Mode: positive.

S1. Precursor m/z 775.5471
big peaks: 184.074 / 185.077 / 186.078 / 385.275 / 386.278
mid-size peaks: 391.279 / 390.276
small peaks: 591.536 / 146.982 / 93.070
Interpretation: Ion formula C45H77NO7P+; adduct and structure open. What was isolated is the M+1 isotope of that ion.

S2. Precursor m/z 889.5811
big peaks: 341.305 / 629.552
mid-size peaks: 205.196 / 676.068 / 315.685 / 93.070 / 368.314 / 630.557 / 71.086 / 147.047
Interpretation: Fragment formulas: 629.552 C41H73O4+, 341.305 C21H41O3+, 205.196 C15H25+, 93.070 C7H9+, 71.086 C5H11+. Likely the lipid PI 38:3 (C47H85O13P, [M+H]+).

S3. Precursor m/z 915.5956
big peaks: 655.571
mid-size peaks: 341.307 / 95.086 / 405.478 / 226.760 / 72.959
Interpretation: Fragment formulas: 341.307 C21H41O3+, 95.086 C7H11+. Ion formula probably C49H88O13P+.

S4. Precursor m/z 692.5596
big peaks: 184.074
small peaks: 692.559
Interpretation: Lipid PC O-30:0 (C38H78NO7P, [M+H]+); chains and positions are not fixed.

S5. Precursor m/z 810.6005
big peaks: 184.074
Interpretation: C46H85NO8P+; most likely C46H84NO8P as [M+H]+. No structure assigned.

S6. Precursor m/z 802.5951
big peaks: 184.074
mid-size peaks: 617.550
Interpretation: Ion formula probably C44H85NO9P+.

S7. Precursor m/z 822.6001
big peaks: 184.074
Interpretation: C47H85NO8P+; most likely C47H84NO8P as [M+H]+. No structure assigned. A better scan would help confirm this.

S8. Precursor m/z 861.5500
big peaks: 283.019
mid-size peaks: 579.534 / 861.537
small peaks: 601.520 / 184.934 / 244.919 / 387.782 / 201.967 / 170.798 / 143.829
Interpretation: Tentatively the lipid PI 34:0 (C43H83O13P, [M+Na]+).

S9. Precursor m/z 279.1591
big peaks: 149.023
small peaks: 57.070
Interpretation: C16H23O4+; most likely C16H22O4 as [M+H]+. No structure assigned.
Structure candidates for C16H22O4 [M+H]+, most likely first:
Dibutyl phthalate, CCCCOC(=O)c1ccccc1C(=O)OCCCC 0.41
Octyl hydrogen phthalate, CCCCCCCCOC(=O)c1ccccc1C(=O)O 0.11
Diisobutyl phthalate, CC(C)COC(=O)c1ccccc1C(=O)OCC(C)C 0.06
Butyl isobutyl phthalate, CCCCOC(=O)c1ccccc1C(=O)OCC(C)C 0.05
other 0.37

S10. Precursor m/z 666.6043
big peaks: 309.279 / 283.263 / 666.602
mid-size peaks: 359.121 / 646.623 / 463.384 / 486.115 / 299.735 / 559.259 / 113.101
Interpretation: Ion formula probably C41H80NO5+.

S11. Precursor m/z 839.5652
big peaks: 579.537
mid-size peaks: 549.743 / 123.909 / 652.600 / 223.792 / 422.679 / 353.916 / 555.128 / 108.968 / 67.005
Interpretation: Fragments: 579.537 C37H71O4+, 108.968 CH2O4P+. Likely the lipid PI 34:0 (C43H83O13P, [M+H]+).

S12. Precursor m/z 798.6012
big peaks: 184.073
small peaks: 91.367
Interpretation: Ion formula probably C45H85NO8P+.

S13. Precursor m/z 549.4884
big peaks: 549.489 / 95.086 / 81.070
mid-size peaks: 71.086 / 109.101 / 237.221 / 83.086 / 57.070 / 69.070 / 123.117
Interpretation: C35H65O4+; most likely C35H66O5 as [M+H-H2O]+. No structure assigned.

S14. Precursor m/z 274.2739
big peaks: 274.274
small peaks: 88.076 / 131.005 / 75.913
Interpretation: Ion formula C16H36NO2+; adduct and structure open.

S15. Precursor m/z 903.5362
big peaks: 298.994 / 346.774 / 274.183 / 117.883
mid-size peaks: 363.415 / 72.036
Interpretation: Ion formula probably C45H85KO13P+. Another ion of the same compound would help confirm this.

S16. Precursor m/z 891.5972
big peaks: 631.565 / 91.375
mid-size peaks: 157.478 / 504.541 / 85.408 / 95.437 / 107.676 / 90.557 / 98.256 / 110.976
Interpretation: C47H88O13P+; most likely C47H87O13P as [M+H]+. No structure assigned.

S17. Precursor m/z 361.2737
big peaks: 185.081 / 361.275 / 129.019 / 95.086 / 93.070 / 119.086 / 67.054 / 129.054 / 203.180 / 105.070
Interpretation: Ion formula probably C23H37O3+. May be an in-source fragment.

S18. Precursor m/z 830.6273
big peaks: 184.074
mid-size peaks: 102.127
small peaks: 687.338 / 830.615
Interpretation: Peaks explained: 184.074 C5H15NO4P+, 102.127 C6H16N+. Likely the lipid PC 38:2;O (C46H88NO9P, [M+H]+).

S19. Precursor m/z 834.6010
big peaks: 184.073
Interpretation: Likely the lipid PC 40:6 (C48H84NO8P, [M+H]+).

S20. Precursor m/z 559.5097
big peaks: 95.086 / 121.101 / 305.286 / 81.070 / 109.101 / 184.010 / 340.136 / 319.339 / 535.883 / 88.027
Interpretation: Assigned ions: 121.101 C9H13+, 95.086 C7H11+, 81.070 C6H9+. Ion formula probably C37H67O3+. Much of the strong signal is not assigned to this ion.

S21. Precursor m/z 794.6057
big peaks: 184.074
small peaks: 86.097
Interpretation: C46H85NO7P+; most likely C46H84NO7P as [M+H]+. No structure assigned. Class: Glycerophospholipids.

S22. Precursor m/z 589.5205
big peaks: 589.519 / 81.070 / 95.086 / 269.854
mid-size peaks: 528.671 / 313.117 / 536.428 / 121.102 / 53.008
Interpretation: Ion formula probably C38H69O4+.

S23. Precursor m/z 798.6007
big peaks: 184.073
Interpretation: Ion formula probably C45H85NO8P+.

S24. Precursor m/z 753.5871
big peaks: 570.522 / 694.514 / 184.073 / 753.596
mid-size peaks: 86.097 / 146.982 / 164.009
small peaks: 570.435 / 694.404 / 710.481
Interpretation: Mass differences fit C3H9N to 694.514. Fragment formulas: 694.514 C38H74NNaO6P+, 570.522 C36H69NNaO2+, 86.097 C5H12N+. Likely the lipid SM 36:1;O2 (C41H83N2O6P, [M+Na]+).

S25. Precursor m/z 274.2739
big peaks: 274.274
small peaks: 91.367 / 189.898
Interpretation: Ion formula probably C16H36NO2+. A better scan would help confirm this.

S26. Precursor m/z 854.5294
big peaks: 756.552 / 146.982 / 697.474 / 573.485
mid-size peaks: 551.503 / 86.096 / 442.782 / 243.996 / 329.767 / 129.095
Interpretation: Mass differences fit H3PO4 to 756.552. Low-mass fragments fit 86.096 C5H12N+.

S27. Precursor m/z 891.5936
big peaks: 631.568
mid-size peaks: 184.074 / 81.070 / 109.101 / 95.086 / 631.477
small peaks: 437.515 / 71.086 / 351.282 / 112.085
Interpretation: Fragment formulas: 631.568 C41H75O4+, 109.101 C8H13+, 95.086 C7H11+, 81.070 C6H9+. Tentatively the lipid PI 38:2 (C47H87O13P, [M+H]+).

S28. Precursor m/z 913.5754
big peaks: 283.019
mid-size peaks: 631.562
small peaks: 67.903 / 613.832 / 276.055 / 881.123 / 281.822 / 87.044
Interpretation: Tentatively the lipid PI 38:2 (C47H87O13P, [M+Na]+). Another ion of the same compound would help confirm this.

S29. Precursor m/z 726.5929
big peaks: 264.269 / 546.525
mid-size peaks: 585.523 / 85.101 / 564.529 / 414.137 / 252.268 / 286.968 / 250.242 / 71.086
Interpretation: Low-mass fragments fit 85.101 C6H13+, 71.086 C5H11+.

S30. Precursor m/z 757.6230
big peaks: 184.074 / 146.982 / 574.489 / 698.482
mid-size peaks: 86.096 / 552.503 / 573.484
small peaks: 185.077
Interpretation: Lipid SM 38:2;O2 (C43H85N2O6P, [M+H]+); chains and positions are not fixed.

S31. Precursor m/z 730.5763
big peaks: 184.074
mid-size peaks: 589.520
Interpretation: Ion formula probably C41H81NO7P+.

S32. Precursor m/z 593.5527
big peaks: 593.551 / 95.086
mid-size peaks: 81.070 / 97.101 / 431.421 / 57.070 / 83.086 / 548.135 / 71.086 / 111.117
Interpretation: Low-mass fragments fit 97.101 C7H13+, 95.086 C7H11+, 83.086 C6H11+, 81.070 C6H9+, 57.070 C4H9+. Tentative formulas, best first: C38H73O4+ (69% of fragment height).

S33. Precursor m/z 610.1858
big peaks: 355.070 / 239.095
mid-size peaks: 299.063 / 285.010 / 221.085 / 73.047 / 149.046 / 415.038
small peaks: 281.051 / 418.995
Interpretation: Reads as siloxane background ion.

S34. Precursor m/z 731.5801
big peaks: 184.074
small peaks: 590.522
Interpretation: Ion formula probably C41H81NO7P+.

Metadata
Species: Homo sapiens
MS platform: Thermo Q Exactive Orbitrap
Extract: butanol-methanol 1:1
Material: prostate cancer cells
Genotype: THEM6 knockout 1 (CRISPR)
Strain: 22Rv1
Sample metadata: chromatography: Reversed phase; Acquity CSH C18 (100 x 2.1mm, 1.7um); condition: 22rv1_T6_KO1
Data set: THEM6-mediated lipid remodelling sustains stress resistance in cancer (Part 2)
